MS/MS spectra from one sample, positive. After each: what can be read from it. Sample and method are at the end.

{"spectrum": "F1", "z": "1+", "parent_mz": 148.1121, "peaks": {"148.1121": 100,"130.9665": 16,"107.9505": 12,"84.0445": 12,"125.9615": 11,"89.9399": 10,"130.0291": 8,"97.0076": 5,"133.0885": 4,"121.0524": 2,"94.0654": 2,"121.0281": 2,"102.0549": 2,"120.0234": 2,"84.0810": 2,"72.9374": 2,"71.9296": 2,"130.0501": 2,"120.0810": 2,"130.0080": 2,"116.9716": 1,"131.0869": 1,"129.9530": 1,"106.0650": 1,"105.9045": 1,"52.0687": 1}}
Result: Ion formula probably C10H14N+. This ion alone may not settle the call. It comes off at 0.6 min.

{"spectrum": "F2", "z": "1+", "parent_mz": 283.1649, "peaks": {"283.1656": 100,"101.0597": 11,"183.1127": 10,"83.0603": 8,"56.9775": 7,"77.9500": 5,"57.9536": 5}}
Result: Ion formula probably C14H23N2O4+. This ion alone may not settle the call. It comes off at 0.8 min.
Annotated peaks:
283.1656: C14H23N2O4+ (precursor)
183.1127: C9H15N2O2+
101.0597: C5H9O2+
83.0603: C4H7N2+

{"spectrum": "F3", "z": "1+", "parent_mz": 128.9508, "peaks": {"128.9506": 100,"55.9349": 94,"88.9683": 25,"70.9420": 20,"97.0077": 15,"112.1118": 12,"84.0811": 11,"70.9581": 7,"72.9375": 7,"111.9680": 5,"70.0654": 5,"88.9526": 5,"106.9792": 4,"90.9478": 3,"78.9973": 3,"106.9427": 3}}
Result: Likely inorganic or metal-containing ion. It comes off at 0.8 min.

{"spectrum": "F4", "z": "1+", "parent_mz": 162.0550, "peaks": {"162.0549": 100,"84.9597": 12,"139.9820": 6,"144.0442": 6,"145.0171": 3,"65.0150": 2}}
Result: Likely formula C9H7NO2 ([M+H]+, ion C9H8NO2+). It comes off at 1.1 min.

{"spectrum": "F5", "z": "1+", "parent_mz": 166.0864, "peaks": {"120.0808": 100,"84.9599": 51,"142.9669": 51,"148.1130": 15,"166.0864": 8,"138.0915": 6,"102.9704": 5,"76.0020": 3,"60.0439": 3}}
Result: [M+H]+ of C9H11NO2, probably Phenylalanine, NC(Cc1ccccc1)C(=O)O. Some main peaks are unassigned, so the spectrum may be mixed. It comes off at 0.6 min.

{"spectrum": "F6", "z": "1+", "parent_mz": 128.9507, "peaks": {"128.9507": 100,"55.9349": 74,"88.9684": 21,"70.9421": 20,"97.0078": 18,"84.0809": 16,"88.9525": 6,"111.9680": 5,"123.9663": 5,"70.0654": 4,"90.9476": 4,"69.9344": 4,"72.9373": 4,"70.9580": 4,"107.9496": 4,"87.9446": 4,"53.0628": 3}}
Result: Likely inorganic or metal-containing ion. It comes off at 1.2 min.

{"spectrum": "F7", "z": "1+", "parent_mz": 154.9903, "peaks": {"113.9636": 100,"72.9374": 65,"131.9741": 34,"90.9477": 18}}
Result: Likely inorganic or metal-containing ion. It comes off at 0.6 min.

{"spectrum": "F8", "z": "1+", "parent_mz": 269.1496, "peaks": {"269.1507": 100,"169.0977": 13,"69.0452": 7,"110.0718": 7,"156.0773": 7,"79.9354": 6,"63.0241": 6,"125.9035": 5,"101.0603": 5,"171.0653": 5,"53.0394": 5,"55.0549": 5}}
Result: Ion formula probably C13H21N2O4+. A better scan would help confirm this. It comes off at 0.6 min.
Annotated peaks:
269.1507: C13H21N2O4+ (precursor)
171.0653: C8H11O4+ (loss of C5H10N2)
169.0977: C8H13N2O2+
101.0603: C5H9O2+
69.0452: C3H5N2+
55.0549: C4H7+
53.0394: C4H5+
Chance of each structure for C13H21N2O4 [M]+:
0.10 O=C(O)CCCCn1cc[n+](CCCCC(=O)O)c1 (in silico)
0.90 something else

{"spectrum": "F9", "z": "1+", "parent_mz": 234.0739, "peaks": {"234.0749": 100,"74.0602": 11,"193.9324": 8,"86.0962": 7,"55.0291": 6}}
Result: Ion formula probably C10H13NNaO4+. This ion alone may not settle the call. It comes off at 0.7 min.

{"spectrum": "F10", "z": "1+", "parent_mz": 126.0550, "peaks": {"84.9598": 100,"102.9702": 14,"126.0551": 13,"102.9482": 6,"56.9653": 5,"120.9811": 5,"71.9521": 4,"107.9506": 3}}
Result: Ion formula C6H8NO2+; adduct and structure open. A better scan would help confirm this. Some main peaks are unassigned, so the spectrum may be mixed. It comes off at 0.6 min.

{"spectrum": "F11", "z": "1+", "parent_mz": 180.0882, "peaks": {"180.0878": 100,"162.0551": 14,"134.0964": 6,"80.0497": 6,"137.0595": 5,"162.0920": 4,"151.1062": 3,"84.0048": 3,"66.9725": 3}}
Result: By mass alone: 134.0964 C9H12N+. Formula: undetermined. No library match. It comes off at 0.6 min.

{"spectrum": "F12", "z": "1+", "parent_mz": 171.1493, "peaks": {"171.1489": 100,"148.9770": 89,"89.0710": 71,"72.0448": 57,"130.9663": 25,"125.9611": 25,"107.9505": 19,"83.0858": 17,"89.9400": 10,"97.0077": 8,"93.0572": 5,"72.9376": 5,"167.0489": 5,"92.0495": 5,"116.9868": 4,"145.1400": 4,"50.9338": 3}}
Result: Ion formula probably C9H19N2O+. It comes off at 1.1 min.

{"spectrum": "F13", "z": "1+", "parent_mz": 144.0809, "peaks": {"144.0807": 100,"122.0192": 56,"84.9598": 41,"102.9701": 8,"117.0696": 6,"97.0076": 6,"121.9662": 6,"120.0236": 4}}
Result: Likely inorganic or metal-containing ion. A better scan would help confirm this. It comes off at 1.1 min.

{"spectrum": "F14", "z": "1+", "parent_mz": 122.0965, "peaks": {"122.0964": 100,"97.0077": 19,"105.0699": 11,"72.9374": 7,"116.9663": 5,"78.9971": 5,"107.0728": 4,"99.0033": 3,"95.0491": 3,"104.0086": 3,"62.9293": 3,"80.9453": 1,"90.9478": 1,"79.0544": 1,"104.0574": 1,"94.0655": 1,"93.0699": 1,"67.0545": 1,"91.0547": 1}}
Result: Ion formula C8H12N+; adduct and structure open. It comes off at 0.6 min.

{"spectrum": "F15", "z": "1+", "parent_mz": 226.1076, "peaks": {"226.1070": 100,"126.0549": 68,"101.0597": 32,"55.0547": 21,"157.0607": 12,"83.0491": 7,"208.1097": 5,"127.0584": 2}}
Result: Ion formula probably C11H16NO4+. It comes off at 1.0 min.
Annotated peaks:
226.1070: C11H16NO4+ (precursor)
126.0549: C6H8NO2+
101.0597: C5H9O2+
83.0491: C5H7O+
55.0547: C4H7+
Chance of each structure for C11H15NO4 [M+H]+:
0.35 5-(3-hydroxy-2-methyl-4-oxo-1-pyridinyl)pentanoic acid, Cc1c(O)c(=O)ccn1CCCCC(=O)O
0.65 something else

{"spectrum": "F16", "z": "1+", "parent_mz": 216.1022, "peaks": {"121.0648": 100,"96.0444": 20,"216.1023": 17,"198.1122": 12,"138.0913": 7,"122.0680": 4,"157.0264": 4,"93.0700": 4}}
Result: Likely formula C13H13NO2 ([M+H]+, ion C13H14NO2+). It comes off at 0.6 min.
Annotated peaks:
216.1023: C13H14NO2+ (precursor)
121.0648: C8H9O+ (loss of C5H5NO)
96.0444: C5H6NO+

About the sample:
Sample origin: Rattus
Mass spectrometer: Q Exactive
Preparation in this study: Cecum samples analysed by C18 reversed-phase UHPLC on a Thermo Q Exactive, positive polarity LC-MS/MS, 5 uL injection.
Material: cecum
Method: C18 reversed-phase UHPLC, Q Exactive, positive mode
Title: SEED - Rat Cecum
Accession: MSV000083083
